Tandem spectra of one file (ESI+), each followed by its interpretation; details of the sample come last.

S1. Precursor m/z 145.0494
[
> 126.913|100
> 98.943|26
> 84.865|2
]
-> Best ion formula, uncertain: C6H9O4+. Some main peaks are unassigned, so the spectrum may be mixed. Observed at 19.6 min. Energy setting: 35.

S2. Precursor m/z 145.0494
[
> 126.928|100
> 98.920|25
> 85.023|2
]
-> Best ion formula, uncertain: C6H9O4+. Some main peaks are unassigned, so the spectrum may be mixed. Observed at 20.0 min. Energy setting: 35.

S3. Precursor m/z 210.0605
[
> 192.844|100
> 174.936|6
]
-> Best ion formula, uncertain: C6H12NO7+. This ion alone may not settle the call. Some main peaks are unassigned, so the spectrum may be mixed. Observed at 21.0 min. Energy setting: 35.

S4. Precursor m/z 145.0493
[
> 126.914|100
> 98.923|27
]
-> Best ion formula, uncertain: C6H9O4+. This ion alone may not settle the call. Some main peaks are unassigned, so the spectrum may be mixed. Observed at 19.0 min. Energy setting: 35.

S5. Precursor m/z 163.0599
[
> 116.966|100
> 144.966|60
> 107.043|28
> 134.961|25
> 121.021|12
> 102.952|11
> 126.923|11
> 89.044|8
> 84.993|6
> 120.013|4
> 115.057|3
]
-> Best ion formula, uncertain: C6H11O5+. A better scan would help confirm this. Some main peaks are unassigned, so the spectrum may be mixed. Observed at 19.5 min. Energy setting: 35.

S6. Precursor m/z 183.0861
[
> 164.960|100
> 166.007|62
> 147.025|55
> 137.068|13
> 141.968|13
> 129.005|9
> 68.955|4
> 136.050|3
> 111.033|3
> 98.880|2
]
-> Best ion formula, uncertain: C6H15O6+. Some main peaks are unassigned, so the spectrum may be mixed. Observed at 20.8 min. Energy setting: 35.

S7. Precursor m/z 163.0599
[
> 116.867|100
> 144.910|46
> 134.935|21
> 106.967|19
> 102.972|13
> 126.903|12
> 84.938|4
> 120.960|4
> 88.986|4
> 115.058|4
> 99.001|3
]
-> Best ion formula, uncertain: C6H11O5+. A better scan would help confirm this. Some main peaks are unassigned, so the spectrum may be mixed. Observed at 20.1 min. Energy setting: 35.

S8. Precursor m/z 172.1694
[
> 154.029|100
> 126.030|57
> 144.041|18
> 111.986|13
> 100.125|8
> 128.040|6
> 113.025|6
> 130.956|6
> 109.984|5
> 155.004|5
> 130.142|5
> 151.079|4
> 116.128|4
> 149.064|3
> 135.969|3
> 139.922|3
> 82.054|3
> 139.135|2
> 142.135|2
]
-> Best ion formula, uncertain: C10H22NO+. Some main peaks are unassigned, so the spectrum may be mixed. Observed at 20.3 min. Energy setting: 35.

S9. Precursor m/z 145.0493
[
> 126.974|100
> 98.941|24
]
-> Best ion formula, uncertain: C6H9O4+. This ion alone may not settle the call. Some main peaks are unassigned, so the spectrum may be mixed. Observed at 19.1 min. Energy setting: 35.

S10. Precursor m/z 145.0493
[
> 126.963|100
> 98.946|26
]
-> Best ion formula, uncertain: C6H9O4+. Some main peaks are unassigned, so the spectrum may be mixed. Observed at 19.5 min. Energy setting: 35.

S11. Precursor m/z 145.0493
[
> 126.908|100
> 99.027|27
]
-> Best ion formula, uncertain: C6H9O4+. A better scan would help confirm this. Some main peaks are unassigned, so the spectrum may be mixed. Observed at 19.5 min. Energy setting: 35.

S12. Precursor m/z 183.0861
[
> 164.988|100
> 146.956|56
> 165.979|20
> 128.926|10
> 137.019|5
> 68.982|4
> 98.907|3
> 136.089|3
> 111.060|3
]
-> Reads as inorganic or metal-containing ion. A better scan would help confirm this. Observed at 20.4 min. Energy setting: 35.

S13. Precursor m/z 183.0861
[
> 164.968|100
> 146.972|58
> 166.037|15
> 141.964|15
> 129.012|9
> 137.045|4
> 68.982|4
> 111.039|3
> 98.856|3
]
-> Reads as inorganic or metal-containing ion. A better scan would help confirm this. Observed at 20.0 min. Energy setting: 35.

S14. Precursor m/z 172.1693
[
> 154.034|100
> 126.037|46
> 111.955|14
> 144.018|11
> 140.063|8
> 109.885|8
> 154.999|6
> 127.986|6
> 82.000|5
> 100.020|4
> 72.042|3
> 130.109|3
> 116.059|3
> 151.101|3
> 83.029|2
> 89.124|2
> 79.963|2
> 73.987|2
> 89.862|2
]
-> Best ion formula, uncertain: C10H22NO+. A better scan would help confirm this. Some main peaks are unassigned, so the spectrum may be mixed. Observed at 19.2 min. Energy setting: 35.

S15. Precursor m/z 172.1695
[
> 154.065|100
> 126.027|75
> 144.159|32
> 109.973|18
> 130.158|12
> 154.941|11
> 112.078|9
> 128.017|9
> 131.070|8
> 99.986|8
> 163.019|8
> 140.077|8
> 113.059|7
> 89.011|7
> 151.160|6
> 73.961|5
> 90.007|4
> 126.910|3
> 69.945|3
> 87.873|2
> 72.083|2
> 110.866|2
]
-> Best ion formula, uncertain: C10H22NO+. Some main peaks are unassigned, so the spectrum may be mixed. Observed at 19.7 min. Energy setting: 35.

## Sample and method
Listed for the study as a whole: Petroselinum crispum, blank sample
Instrument: LTQ-FT (Thermo Fisher Scientific)
Run details: cultivar: Paramount; treatment: greenhouse grown, 34S labeled; organism: Petroselinum crispum; tissue: shoot
Title: LC-MS analysis of parsley
